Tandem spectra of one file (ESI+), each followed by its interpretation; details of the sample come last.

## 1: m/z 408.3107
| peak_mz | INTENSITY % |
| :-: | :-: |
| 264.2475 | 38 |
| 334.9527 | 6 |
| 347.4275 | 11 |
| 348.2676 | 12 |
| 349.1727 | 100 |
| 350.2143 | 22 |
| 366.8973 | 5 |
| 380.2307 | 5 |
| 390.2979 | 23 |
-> Ion formula probably C24H42NO4+. It comes off at 30.1 min.

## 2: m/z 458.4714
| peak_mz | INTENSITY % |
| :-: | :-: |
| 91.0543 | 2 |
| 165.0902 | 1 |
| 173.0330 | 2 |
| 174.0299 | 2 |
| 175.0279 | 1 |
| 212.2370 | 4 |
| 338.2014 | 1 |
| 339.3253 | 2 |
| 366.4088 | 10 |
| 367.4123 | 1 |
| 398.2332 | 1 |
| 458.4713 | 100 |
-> Tentative formulas, best first: C32H60N+ (score 0.51, explains 43%). If C32H60N+: peaks explained: 366.4088 C25H52N+, 212.2370 C14H30N+, 91.0543 C7H7+. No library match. It comes off at 30.2 min.

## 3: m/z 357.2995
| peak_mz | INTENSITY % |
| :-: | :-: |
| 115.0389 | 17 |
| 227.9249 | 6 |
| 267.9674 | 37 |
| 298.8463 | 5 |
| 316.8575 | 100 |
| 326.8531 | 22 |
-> Ion formula probably C21H41O4+. Some main peaks are unassigned, so the spectrum may be mixed. It comes off at 30.3 min.

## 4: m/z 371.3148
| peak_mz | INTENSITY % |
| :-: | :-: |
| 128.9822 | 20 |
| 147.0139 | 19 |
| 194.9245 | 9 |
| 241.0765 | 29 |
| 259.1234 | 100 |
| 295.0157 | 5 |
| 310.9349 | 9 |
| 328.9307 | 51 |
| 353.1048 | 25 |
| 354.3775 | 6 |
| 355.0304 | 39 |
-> Composition C22H43O4+; not identified further. A better scan would help confirm this. Some main peaks are unassigned, so the spectrum may be mixed. It comes off at 30.3 min.

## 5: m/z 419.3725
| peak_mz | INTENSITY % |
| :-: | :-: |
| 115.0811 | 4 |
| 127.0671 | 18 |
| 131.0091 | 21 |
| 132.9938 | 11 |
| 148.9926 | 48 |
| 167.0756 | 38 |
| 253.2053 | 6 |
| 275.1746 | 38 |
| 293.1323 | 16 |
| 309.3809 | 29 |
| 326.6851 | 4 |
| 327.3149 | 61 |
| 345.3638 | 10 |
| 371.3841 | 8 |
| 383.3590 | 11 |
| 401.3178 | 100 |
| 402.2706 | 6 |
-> Composition C24H51O5+; not identified further. A better scan would help confirm this. Some main peaks are unassigned, so the spectrum may be mixed. It comes off at 30.4 min.

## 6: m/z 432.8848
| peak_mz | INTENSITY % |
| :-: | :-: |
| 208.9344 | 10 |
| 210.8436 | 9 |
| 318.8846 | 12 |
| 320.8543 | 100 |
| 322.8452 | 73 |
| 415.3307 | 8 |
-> Likely inorganic or metal-containing ion. A better scan would help confirm this. Estimated probability 0.78. It comes off at 30.4 min.

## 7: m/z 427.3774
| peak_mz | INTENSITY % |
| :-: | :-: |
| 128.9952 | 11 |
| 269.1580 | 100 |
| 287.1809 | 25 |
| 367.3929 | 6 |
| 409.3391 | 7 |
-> Composition C26H51O4+; not identified further. A better scan would help confirm this. Some main peaks are unassigned, so the spectrum may be mixed. It comes off at 30.5 min.

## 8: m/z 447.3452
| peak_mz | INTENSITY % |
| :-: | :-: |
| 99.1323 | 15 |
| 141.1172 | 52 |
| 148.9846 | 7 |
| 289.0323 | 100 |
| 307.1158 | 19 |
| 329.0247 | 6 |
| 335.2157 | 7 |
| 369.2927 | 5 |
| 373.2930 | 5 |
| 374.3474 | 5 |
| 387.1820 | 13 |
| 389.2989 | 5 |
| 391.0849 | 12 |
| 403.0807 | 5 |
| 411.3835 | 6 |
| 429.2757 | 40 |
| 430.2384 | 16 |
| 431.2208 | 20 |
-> Ion formula probably C28H47O4+. A better scan would help confirm this. Some main peaks are unassigned, so the spectrum may be mixed. It comes off at 30.6 min.

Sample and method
Source: Homo sapiens
Instrument: LTQ Orbitrap Velos
Preparation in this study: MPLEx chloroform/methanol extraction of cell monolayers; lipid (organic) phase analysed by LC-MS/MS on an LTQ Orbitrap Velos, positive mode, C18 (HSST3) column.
Treatment: pandemic H1N1 influenza virus (Cal04)
Material: cultured lung cells, lipid extract
Method: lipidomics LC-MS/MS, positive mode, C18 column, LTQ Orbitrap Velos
Extract: MPLEx chloroform/methanol, organic phase (lipids)
Strain: Calu-3
Time: 36 h
Data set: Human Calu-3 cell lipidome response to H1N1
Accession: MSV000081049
